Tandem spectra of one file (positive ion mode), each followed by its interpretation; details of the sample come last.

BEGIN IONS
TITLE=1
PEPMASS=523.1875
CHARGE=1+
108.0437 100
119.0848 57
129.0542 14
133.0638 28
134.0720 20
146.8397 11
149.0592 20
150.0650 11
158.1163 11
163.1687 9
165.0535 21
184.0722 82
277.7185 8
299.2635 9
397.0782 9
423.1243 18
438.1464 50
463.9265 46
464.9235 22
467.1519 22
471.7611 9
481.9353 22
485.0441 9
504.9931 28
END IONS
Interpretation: Small ions: 129.0542 C6H9O3+, 119.0848 C9H11+, 108.0437 C6H6NO+. No confident formula. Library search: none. Observed at 7.6 min.

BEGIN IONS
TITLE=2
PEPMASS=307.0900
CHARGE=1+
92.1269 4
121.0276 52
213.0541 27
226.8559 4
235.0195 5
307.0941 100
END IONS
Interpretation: Tentative formulas, best first: C14H15N2O6+ (66% of fragment height). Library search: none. Observed at 8.7 min.

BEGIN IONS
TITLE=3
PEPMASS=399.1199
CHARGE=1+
119.0848 15 C9H11+
133.0639 4
195.1003 4
213.0533 99 C13H9O3+
399.1202 100 precursor
END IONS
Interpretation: Ion formula probably C25H19O5+. Class: Benzene and substituted derivatives. Confidence 0.66. Observed at 10.3 min.
Structure candidates for C25H18O5 [M+H]+, most likely first: bis[4-(4-hydroxyphenoxy)phenyl]methanone, O=C(c1ccc(Oc2ccc(O)cc2)cc1)c1ccc(Oc2ccc(O)cc2)cc1 24%; bis[4-hydroxy-2-(4-hydroxyphenyl)phenyl]methanone, O=C(c1ccc(O)cc1-c1ccc(O)cc1)c1ccc(O)cc1-c1ccc(O)cc1 9%; bis[4-(3-hydroxyphenoxy)phenyl]methanone, O=C(c1ccc(Oc2cccc(O)c2)cc1)c1ccc(Oc2cccc(O)c2)cc1 7%; bis[4-(2-hydroxyphenoxy)phenyl]methanone, O=C(c1ccc(Oc2ccccc2O)cc1)c1ccc(Oc2ccccc2O)cc1 5%; bis[3-hydroxy-2-(4-hydroxyphenyl)phenyl]methanone, O=C(c1cccc(O)c1-c1ccc(O)cc1)c1cccc(O)c1-c1ccc(O)cc1 4%; other 51%

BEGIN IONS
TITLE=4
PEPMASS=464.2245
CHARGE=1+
95.0841 9 C7H11+
103.0376 12 C4H7O3+
107.0484 38 C7H7O+
125.1351 9
126.0497 7
133.0642 11 C9H9O+
135.0794 100 C9H11O+
158.0850 8
173.0957 12 C12H13O+
184.0638 8
205.0529 9
209.1160 65 C12H17O3+
213.0896 59 C14H13O2+
237.1100 59 C13H17O4+
247.0497 40
249.1783 8
259.1295 9
279.8859 7
297.1189 32 C14H19NO6+•
346.6888 9
352.3950 9
353.0914 16
370.0690 17
390.2249 11 C22H32NO5+ (loss of C2H2O3)
393.2587 18
394.2540 13
413.6549 8
422.2886 10
END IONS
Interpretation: Ion formula probably C24H34NO8+. Confidence 0.61. Observed at 10.4 min.

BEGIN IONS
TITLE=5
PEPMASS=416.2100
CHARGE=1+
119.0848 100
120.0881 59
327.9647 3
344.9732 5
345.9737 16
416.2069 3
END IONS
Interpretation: Ion formula probably C24H31O6+. What was isolated is the M+1 isotope of that ion. Confidence 0.82. Observed at 9.9 min.

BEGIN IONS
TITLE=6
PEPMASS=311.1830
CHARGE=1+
181.0482 2
209.1158 51 C12H17O3+
237.1105 100 C13H17O4+ (loss of C4H10O)
255.1210 17 C13H19O5+ (loss of C4H8)
293.1729 6 C17H25O4+ (loss of H2O)
311.1834 3 precursor
END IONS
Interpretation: Likely formula C17H26O5 ([M+H]+, ion C17H27O5+). Confidence 0.83. Observed at 9.4 min.

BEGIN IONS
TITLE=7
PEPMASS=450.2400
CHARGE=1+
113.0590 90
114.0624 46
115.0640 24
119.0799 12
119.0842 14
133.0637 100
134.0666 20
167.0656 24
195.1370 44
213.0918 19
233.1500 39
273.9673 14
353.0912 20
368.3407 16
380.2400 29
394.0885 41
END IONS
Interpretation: Small ions: 119.0842 C9H11+, 119.0799 C4H11N2O2+. No confident formula. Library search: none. Observed at 10.2 min.

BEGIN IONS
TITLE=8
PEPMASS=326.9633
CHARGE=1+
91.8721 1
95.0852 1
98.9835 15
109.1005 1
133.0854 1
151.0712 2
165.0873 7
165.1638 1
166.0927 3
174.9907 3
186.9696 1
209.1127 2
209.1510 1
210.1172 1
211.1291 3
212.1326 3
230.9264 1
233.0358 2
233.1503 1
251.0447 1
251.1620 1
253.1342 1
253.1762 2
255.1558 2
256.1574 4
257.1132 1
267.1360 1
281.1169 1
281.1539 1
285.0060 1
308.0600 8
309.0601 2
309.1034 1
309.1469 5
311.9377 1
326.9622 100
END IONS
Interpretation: Small ions: 109.1005 C8H13+, 95.0852 C7H11+. No confident formula. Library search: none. Observed at 7.6 min.

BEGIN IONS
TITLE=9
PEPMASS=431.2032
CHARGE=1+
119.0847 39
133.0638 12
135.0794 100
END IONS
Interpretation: Tentative formulas, best first: C24H31O7+ (81% of fragment height). The first would be C24H30O7 as [M+H]+. Under C24H31O7+: assigned ions: 135.0794 C9H11O+, 133.0638 C9H9O+, 119.0847 C9H11+. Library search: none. Observed at 10.1 min.

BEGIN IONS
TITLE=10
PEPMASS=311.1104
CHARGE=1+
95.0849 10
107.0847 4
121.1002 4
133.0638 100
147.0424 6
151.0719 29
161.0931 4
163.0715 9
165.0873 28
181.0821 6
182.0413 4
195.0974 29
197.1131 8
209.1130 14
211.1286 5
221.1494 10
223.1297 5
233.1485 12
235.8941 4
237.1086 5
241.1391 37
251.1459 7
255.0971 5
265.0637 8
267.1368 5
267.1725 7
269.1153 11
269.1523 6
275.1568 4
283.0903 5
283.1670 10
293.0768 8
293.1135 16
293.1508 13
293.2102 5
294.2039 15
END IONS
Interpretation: Ion formula probably C16H15N4O3+. A better scan would help confirm this. Observed at 7.2 min.

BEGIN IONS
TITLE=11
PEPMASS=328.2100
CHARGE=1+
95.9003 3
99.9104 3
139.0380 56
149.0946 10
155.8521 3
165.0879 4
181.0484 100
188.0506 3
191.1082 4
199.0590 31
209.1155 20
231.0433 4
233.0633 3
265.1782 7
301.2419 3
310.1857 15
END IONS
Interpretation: Ion formula probably C17H30NO5+. A better scan would help confirm this. Observed at 10.2 min.

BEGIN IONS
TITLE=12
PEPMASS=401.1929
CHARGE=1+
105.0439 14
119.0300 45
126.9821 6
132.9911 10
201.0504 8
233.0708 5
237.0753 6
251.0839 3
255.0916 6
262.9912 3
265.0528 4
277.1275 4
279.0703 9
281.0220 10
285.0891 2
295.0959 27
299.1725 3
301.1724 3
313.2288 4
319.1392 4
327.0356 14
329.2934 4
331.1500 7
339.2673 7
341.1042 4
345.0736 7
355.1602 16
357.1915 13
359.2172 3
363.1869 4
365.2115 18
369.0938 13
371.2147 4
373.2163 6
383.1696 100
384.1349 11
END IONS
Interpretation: Ion formula probably C23H29O6+. A better scan would help confirm this. Some main peaks are unassigned, so the spectrum may be mixed. Observed at 10.2 min.

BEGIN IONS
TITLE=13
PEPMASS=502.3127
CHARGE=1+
110.9281 12
119.0847 65 C9H11+
129.0537 81 C6H9O3+
202.0823 93
203.0899 59 C9H15O5+
209.1164 41 C12H17O3+
220.0662 15
223.7939 15
224.1390 100 C13H20O3+•
232.1337 14
305.9719 13
318.9199 14
369.1503 31
370.7994 16
END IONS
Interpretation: Ion formula probably C29H44NO6+. Confidence 0.61. Observed at 10.0 min.

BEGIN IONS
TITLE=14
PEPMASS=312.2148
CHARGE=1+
91.9249 2
123.0430 17 C7H7O2+
133.0643 4
161.0948 4 C11H13O+
165.0534 100 C9H9O3+
165.1262 11 C11H17O+
172.1376 2
183.0637 32 C9H11O4+
194.1531 3
194.9775 2
206.0799 4
210.1191 5
221.1158 3
238.1128 10
239.1257 8 C13H19O4+ (loss of C4H11N)
248.0777 3
249.1833 8 C16H25O2+ (loss of CH5NO2)
259.1685 4
267.1938 36 C16H27O3+ (loss of CH3NO)
277.1772 9 C17H25O3+ (loss of H2O + NH3)
283.7893 3
END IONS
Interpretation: Likely formula C17H26O4 ([M+NH4]+, ion C17H30NO4+). Confidence 0.87. Observed at 10.4 min.

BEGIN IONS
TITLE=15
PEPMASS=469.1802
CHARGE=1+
111.0432 2
129.0539 2
133.0640 71 C9H9O+
151.0745 3
169.0463 5 C6H10NaO4+
233.1495 2
279.1212 3 C15H19O5+
297.1320 3 C15H21O6+
319.1131 74 C15H20NaO6+
321.1287 20 C15H22NaO6+
333.1640 2
469.1809 100 precursor
END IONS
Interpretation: Likely formula C24H30O8 ([M+Na]+, ion C24H30NaO8+). Confidence 0.83. Observed at 10.3 min.

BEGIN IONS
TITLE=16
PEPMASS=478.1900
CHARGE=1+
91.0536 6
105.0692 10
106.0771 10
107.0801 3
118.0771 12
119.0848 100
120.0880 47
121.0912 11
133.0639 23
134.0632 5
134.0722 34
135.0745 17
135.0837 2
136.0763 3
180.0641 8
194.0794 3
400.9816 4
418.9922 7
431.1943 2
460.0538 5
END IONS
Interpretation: Small ions: 119.0848 C9H11+, 105.0692 C8H9+, 91.0536 C7H7+. No confident formula. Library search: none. Observed at 10.3 min.

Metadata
Source: Homo sapiens
Instrument: LTQ Orbitrap Velos
Preparation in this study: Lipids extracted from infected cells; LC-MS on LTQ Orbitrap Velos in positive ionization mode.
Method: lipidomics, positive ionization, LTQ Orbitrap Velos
Time: 0 h post-infection
Strain: 2B4
Dose: MOI 5
Treatment: icSARS-CoV infection
Material: cells
Data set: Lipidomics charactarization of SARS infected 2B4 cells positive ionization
Keywords: proteomics
